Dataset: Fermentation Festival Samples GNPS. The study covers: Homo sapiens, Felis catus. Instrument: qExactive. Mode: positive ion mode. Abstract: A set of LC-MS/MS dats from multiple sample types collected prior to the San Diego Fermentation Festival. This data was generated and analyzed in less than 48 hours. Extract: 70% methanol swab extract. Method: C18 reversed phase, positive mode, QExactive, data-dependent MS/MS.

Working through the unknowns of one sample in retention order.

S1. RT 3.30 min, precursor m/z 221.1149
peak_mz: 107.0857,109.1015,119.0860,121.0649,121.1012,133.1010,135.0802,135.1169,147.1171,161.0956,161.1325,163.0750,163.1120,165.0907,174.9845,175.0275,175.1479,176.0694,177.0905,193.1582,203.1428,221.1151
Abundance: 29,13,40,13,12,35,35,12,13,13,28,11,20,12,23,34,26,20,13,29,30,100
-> Fragments with one fitting formula: 135.1169 C10H15+, 109.1015 C8H13+, 107.0857 C8H11+.

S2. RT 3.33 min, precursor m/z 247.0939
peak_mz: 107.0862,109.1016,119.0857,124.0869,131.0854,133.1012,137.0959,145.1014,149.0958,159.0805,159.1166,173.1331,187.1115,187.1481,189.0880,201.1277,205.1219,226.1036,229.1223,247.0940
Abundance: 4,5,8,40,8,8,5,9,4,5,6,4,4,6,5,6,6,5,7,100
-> Fragments with one fitting formula: 149.0958 C10H13O+, 145.1014 C11H13+, 137.0959 C9H13O+, 133.1012 C10H13+, 131.0854 C10H11+, 124.0869 C6H10N3+, 119.0857 C9H11+, 109.1016 C8H13+.

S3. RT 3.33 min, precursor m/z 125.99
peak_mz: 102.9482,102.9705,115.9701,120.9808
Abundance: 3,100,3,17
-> Reads as inorganic or metal-containing ion. Confidence 0.80.

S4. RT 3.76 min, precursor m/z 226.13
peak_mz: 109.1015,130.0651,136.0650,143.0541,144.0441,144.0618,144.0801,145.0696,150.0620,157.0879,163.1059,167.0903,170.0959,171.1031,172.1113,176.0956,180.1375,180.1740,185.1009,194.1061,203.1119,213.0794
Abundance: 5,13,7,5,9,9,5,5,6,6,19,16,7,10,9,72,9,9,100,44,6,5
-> Fragments with one fitting formula: 172.1113 C12H14N+, 144.0801 C10H10N+, 130.0651 C9H8N+, 109.1015 C8H13+.

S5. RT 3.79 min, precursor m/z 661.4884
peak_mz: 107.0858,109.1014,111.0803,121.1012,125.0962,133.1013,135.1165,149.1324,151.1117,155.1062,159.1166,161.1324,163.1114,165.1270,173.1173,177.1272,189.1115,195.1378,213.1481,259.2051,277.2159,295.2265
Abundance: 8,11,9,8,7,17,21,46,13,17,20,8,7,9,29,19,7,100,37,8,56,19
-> Fragments with one fitting formula: 173.1173 C9H17O3+, 163.1114 C11H15O+, 161.1324 C12H17+, 159.1166 C12H15+, 155.1062 C9H15O2+, 151.1117 C10H15O+, 149.1324 C11H17+, 135.1165 C10H15+, 133.1013 C10H13+, 125.0962 C8H13O+, 111.0803 C7H11O+, 109.1014 C8H13+, 107.0858 C8H11+.

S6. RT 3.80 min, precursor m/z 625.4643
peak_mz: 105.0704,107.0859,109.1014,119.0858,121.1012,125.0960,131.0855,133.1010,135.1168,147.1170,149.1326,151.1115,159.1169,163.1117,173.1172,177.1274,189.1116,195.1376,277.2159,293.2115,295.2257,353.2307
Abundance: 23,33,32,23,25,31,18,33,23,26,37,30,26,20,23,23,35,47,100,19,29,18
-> Fragments with one fitting formula: 173.1172 C9H17O3+, 163.1117 C11H15O+, 159.1169 C12H15+, 151.1115 C10H15O+, 149.1326 C11H17+, 147.1170 C11H15+, 135.1168 C10H15+, 133.1010 C10H13+, 131.0855 C10H11+, 125.0960 C8H13O+, 119.0858 C9H11+, 109.1014 C8H13+, 107.0859 C8H11+, 105.0704 C8H9+.

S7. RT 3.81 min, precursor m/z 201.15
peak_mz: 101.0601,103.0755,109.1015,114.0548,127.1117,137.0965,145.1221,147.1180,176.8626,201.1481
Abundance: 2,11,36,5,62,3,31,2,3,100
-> Fragments with one fitting formula: 145.1221 C8H17O2+, 127.1117 C8H15O+, 109.1015 C8H13+, 103.0755 C5H11O2+.

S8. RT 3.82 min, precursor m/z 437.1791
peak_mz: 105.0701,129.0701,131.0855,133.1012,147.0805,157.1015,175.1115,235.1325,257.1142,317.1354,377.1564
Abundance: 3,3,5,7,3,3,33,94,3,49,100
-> Fragments with one fitting formula: 133.1012 C10H13+, 131.0855 C10H11+.

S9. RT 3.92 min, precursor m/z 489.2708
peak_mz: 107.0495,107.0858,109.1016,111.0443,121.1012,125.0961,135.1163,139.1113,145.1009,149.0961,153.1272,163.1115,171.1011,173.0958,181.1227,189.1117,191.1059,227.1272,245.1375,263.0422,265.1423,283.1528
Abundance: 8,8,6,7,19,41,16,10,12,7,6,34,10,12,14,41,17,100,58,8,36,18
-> The ion at 245.1375 would be the monomer if this is a proton-bound dimer. Fragments with one fitting formula: 163.1115 C11H15O+, 153.1272 C10H17O+, 149.0961 C10H13O+, 145.1009 C11H13+, 139.1113 C9H15O+, 135.1163 C10H15+, 125.0961 C8H13O+, 111.0443 C6H7O2+, 109.1016 C8H13+, 107.0858 C8H11+, 107.0495 C7H7O+.

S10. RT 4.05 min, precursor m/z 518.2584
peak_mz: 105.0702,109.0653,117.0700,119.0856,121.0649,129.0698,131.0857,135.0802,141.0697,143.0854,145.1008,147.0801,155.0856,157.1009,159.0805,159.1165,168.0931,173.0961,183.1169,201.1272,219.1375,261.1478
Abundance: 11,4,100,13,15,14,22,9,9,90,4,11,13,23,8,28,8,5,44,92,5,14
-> Fragments with one fitting formula: 159.1165 C12H15+, 157.1009 C12H13+, 155.0856 C12H11+, 143.0854 C11H11+, 141.0697 C11H9+, 135.0802 C9H11O+, 131.0857 C10H11+, 129.0698 C10H9+, 121.0649 C8H9O+, 119.0856 C9H11+, 117.0700 C9H9+, 105.0702 C8H9+.

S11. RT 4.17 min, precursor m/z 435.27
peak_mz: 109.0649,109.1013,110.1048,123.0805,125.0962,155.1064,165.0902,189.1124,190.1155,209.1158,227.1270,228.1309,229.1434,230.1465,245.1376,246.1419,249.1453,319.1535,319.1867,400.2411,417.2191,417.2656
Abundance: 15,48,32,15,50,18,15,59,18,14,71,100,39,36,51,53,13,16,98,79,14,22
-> Fragments with one fitting formula: 155.1064 C9H15O2+, 125.0962 C8H13O+, 123.0805 C8H11O+, 109.1013 C8H13+, 109.0649 C7H9O+.

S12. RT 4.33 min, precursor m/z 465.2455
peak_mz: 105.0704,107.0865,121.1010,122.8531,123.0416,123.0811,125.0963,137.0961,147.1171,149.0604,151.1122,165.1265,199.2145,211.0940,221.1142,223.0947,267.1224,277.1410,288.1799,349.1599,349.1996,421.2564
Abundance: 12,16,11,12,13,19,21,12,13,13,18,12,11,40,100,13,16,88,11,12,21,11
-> Fragments with one fitting formula: 151.1122 C10H15O+, 147.1171 C11H15+, 137.0961 C9H13O+, 125.0963 C8H13O+, 105.0704 C8H9+.

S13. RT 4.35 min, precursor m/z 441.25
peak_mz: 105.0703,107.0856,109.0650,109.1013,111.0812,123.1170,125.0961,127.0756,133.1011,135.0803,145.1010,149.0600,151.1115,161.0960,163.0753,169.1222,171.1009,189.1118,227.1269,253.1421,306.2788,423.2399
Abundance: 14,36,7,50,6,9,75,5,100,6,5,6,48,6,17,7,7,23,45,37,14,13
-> Fragments with one fitting formula: 169.1222 C10H17O2+, 151.1115 C10H15O+, 145.1010 C11H13+, 135.0803 C9H11O+, 133.1011 C10H13+, 127.0756 C7H11O2+, 125.0961 C8H13O+, 123.1170 C9H15+, 109.1013 C8H13+, 109.0650 C7H9O+, 107.0856 C8H11+, 105.0703 C8H9+.

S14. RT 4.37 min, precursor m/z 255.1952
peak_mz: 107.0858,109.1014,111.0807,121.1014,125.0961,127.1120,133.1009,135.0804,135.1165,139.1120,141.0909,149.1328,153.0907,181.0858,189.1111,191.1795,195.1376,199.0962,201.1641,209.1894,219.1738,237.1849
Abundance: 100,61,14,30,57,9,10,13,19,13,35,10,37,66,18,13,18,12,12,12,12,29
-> Fragments with one fitting formula: 149.1328 C11H17+, 141.0909 C8H13O2+, 139.1120 C9H15O+, 135.1165 C10H15+, 127.1120 C8H15O+, 125.0961 C8H13O+, 111.0807 C7H11O+, 109.1014 C8H13+, 107.0858 C8H11+.

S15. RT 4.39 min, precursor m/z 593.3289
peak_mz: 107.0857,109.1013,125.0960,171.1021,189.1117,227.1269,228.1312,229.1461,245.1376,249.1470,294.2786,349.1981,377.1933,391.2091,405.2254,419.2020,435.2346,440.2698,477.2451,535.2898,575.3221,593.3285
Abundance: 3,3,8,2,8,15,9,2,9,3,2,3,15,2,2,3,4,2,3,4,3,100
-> Fragments with one fitting formula: 171.1021 C9H15O3+, 125.0960 C8H13O+, 109.1013 C8H13+, 107.0857 C8H11+.

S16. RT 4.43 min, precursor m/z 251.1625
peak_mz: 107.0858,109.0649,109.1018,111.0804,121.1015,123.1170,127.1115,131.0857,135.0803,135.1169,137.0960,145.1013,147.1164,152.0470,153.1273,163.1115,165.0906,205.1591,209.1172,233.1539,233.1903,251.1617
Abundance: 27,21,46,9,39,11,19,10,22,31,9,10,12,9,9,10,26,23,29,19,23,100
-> Fragments with one fitting formula: 163.1115 C11H15O+, 153.1273 C10H17O+, 147.1164 C11H15+, 145.1013 C11H13+, 137.0960 C9H13O+, 135.1169 C10H15+, 135.0803 C9H11O+, 131.0857 C10H11+, 127.1115 C8H15O+, 123.1170 C9H15+, 111.0804 C7H11O+, 109.0649 C7H9O+, 107.0858 C8H11+.

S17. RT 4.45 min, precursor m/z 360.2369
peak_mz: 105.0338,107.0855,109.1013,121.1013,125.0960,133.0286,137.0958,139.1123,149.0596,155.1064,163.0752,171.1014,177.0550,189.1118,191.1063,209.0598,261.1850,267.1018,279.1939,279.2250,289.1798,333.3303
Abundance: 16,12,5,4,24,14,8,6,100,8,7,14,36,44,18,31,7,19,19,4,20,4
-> Fragments with one fitting formula: 171.1014 C9H15O3+, 155.1064 C9H15O2+, 139.1123 C9H15O+, 137.0958 C9H13O+, 125.0960 C8H13O+, 109.1013 C8H13+, 107.0855 C8H11+.

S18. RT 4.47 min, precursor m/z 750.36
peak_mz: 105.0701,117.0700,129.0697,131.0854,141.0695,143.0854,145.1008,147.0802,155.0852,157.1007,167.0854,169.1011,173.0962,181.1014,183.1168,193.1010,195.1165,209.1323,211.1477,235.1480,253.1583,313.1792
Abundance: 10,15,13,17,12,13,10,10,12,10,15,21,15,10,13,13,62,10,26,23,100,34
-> Fragments with one fitting formula: 169.1011 C13H13+, 157.1007 C12H13+, 155.0852 C12H11+, 145.1008 C11H13+, 143.0854 C11H11+, 141.0695 C11H9+, 131.0854 C10H11+, 129.0697 C10H9+, 117.0700 C9H9+, 105.0701 C8H9+.

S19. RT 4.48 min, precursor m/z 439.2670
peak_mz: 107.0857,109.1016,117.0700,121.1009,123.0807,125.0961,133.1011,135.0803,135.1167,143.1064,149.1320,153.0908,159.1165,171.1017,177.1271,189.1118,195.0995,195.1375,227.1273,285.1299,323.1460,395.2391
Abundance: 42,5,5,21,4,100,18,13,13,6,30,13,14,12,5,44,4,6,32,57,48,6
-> Fragments with one fitting formula: 171.1017 C9H15O3+, 159.1165 C12H15+, 149.1320 C11H17+, 143.1064 C8H15O2+, 135.1167 C10H15+, 135.0803 C9H11O+, 133.1011 C10H13+, 125.0961 C8H13O+, 109.1016 C8H13+, 107.0857 C8H11+.

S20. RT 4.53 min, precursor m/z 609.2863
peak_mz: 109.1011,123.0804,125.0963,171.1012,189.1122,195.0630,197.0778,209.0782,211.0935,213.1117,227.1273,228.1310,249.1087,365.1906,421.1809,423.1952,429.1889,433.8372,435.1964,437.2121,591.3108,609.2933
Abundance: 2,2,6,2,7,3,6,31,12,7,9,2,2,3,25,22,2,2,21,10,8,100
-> Fragments with one fitting formula: 125.0963 C8H13O+, 123.0804 C8H11O+, 109.1011 C8H13+.

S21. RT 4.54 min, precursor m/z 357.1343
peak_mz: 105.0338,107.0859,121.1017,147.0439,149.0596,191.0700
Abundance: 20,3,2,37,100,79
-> Unassigned.

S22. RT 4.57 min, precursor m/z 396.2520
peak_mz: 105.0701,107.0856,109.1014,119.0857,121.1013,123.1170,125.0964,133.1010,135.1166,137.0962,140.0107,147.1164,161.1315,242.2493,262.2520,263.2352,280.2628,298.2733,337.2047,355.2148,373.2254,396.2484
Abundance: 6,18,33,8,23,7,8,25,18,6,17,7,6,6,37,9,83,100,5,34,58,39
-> Fragments with one fitting formula: 147.1164 C11H15+, 137.0962 C9H13O+, 135.1166 C10H15+, 133.1010 C10H13+, 125.0964 C8H13O+, 123.1170 C9H15+, 119.0857 C9H11+, 109.1014 C8H13+, 107.0856 C8H11+, 105.0701 C8H9+.
